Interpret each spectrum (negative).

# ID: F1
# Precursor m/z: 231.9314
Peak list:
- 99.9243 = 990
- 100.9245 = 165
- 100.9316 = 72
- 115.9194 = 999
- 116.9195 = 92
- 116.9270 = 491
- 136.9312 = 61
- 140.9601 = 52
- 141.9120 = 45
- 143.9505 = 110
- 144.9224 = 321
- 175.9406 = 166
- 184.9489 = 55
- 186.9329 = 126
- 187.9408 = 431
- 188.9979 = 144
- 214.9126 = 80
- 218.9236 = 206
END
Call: Likely inorganic or metal-containing ion. (p = 0.80). Elutes at 17.3 min. Energy setting: 30.

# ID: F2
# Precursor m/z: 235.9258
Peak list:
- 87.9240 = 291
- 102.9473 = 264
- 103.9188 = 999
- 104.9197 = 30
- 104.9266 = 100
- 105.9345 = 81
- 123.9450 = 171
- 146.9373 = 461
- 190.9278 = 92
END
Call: Likely inorganic or metal-containing ion. (p = 0.80). Elutes at 18.2 min. Energy setting: 30.

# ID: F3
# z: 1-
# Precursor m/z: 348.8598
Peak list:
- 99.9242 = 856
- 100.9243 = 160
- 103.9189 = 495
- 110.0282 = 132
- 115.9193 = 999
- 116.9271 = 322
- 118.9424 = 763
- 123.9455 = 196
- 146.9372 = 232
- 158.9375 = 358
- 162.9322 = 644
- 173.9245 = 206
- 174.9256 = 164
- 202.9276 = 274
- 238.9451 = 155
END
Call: Likely inorganic or metal-containing ion. (p = 0.80). Elutes at 17.4 min. Energy setting: 30.

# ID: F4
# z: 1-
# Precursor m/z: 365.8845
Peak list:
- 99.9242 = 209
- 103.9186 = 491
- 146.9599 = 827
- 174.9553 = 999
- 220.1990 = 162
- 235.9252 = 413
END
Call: Likely inorganic or metal-containing ion. (p = 0.80). Elutes at 17.3 min. Energy setting: 30.

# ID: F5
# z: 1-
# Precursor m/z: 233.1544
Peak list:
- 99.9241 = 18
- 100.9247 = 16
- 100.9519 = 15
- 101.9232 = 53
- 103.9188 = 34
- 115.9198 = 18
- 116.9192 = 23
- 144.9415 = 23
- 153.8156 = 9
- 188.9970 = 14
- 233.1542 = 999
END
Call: Likely inorganic or metal-containing ion. (p = 0.80). Elutes at 18.0 min. Energy setting: 30.

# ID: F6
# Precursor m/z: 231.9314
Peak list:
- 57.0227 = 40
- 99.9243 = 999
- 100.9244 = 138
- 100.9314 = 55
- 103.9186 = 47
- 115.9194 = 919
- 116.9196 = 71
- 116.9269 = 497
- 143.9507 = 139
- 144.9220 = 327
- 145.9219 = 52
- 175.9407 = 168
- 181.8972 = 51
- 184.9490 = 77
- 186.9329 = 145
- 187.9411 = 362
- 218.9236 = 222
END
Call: Likely inorganic or metal-containing ion. (p = 0.80). Elutes at 18.1 min. Energy setting: 30.

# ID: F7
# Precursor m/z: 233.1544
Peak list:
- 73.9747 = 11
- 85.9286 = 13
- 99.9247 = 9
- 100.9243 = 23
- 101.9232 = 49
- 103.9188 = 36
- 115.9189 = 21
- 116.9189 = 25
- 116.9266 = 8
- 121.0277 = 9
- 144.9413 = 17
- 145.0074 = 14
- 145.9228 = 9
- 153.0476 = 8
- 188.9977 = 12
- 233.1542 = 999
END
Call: Likely inorganic or metal-containing ion. (p = 0.80). Elutes at 17.4 min. Energy setting: 30.

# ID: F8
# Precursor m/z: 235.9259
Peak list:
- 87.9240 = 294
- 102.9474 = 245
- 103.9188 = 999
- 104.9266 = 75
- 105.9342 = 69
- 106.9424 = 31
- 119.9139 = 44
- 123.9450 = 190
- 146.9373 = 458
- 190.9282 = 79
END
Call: Likely inorganic or metal-containing ion. (p = 0.80). Elutes at 17.4 min. Energy setting: 30.

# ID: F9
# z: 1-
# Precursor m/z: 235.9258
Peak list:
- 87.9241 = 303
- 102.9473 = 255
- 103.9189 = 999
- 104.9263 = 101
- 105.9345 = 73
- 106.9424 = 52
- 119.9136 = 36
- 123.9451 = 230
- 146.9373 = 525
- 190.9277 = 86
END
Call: Likely inorganic or metal-containing ion. (p = 0.80). Elutes at 17.7 min. Energy setting: 30.

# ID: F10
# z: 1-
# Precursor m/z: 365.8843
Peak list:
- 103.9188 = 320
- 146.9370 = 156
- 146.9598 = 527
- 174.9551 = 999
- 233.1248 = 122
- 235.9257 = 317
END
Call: Likely inorganic or metal-containing ion. (p = 0.80). Elutes at 17.6 min. Energy setting: 30.

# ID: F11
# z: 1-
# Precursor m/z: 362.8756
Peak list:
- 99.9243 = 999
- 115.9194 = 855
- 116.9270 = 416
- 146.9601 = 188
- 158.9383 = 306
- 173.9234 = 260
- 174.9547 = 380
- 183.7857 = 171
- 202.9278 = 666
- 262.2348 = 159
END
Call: Likely inorganic or metal-containing ion. (p = 0.80). Elutes at 17.4 min. Energy setting: 30.

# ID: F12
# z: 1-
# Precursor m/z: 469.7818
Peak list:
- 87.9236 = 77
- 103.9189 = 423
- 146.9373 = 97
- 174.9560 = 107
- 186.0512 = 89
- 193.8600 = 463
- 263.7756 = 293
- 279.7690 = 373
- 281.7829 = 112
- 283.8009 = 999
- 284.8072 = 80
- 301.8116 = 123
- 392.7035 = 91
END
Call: Likely inorganic or metal-containing ion. (p = 0.80) The spectrum may be mixed. Elutes at 18.1 min. Energy setting: 30.

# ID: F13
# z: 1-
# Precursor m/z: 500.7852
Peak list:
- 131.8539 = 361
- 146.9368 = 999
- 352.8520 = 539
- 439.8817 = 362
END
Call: Likely inorganic or metal-containing ion. (p = 0.65). Elutes at 17.8 min. Energy setting: 30.

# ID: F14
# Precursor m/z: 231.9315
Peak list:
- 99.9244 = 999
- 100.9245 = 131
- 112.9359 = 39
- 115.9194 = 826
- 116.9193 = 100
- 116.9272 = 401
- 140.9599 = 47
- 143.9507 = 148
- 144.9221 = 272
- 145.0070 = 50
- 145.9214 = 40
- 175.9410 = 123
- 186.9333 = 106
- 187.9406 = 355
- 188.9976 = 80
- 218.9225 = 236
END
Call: Likely inorganic or metal-containing ion. (p = 0.80). Elutes at 17.6 min. Energy setting: 30.

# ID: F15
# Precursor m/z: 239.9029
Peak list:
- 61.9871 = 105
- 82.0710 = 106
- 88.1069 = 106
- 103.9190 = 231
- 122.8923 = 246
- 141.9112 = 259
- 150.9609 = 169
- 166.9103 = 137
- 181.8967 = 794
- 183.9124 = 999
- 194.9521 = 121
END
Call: Likely inorganic or metal-containing ion. (p = 0.80). Elutes at 17.7 min. Energy setting: 30.

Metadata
Species named by the depositors: Reticulitermes speratus
Instrument: Q Exactive
Run details: tissue: King food; isolate: KF_MT552; organism: Reticulitermes speratus
